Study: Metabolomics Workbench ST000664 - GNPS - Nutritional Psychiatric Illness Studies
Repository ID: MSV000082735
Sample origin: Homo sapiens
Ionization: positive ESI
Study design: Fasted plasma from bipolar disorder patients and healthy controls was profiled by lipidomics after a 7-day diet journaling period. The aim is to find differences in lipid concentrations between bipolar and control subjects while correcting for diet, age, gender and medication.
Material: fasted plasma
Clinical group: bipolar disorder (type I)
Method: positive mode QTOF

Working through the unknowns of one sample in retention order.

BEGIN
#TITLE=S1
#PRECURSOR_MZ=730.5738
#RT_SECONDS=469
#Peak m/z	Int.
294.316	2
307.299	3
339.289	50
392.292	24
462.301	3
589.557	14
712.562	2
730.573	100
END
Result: Tentatively the lipid PE O-36:2 (C41H80NO7P, [M+H]+).
Annotated peaks: m/z 294.316 C20H40N+ | m/z 307.299 C21H39O+ | m/z 339.289 C21H39O3+ | m/z 462.301 C23H45NO6P+ | m/z 589.557 C39H73O3+ | m/z 730.573 C41H81NO7P+ precursor

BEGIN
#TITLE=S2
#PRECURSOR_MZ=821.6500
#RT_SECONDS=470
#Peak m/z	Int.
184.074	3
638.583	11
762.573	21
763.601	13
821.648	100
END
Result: Likely the lipid SM 41:2;O2 (C46H91N2O6P, [M+Na]+).
Annotated peaks: m/z 762.573 C43H82NNaO6P+ loss of C3H9N | m/z 763.601 C44H85NaO6P+ loss of C2H6N2 | m/z 821.648 C46H91N2NaO6P+ precursor

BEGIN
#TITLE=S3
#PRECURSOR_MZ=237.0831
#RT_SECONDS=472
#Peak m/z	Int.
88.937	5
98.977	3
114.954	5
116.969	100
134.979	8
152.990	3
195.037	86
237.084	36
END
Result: Likely calcium adduct ion: CaC8H21O3S+.

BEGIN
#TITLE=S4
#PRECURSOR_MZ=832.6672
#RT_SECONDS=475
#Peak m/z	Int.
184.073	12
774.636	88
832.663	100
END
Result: Likely the lipid HexCer 42:2;O2 (C48H91NO8, [M+Na]+). This ion alone may not settle the call.

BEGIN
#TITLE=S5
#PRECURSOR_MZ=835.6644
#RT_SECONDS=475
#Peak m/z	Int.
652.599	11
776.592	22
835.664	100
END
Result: [M+Na]+ of SM 42:2;O2, C47H93N2O6P.
Annotated peaks: m/z 776.592 C44H84NNaO6P+ loss of C3H9N | m/z 835.664 C47H93N2NaO6P+ precursor

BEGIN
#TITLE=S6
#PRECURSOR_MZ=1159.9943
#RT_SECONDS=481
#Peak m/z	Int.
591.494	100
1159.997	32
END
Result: Best ion formula, uncertain: C70H136NaO10+. This ion alone may not settle the call. Some main peaks are unassigned, so the spectrum may be mixed.

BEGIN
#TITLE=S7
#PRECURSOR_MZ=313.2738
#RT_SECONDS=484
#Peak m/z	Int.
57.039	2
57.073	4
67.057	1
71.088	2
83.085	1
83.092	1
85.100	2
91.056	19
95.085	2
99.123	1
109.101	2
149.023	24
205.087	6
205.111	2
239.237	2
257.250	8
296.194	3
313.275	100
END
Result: Low-mass fragments fit 95.085 C7H11+, 85.100 C6H13+.

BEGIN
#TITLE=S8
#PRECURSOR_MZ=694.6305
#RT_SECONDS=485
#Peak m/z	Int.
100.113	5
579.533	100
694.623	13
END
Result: Best ion formula, uncertain: C43H84NO5+.
Annotated peaks: m/z 100.113 C6H14N+ | m/z 579.533 C37H71O4+
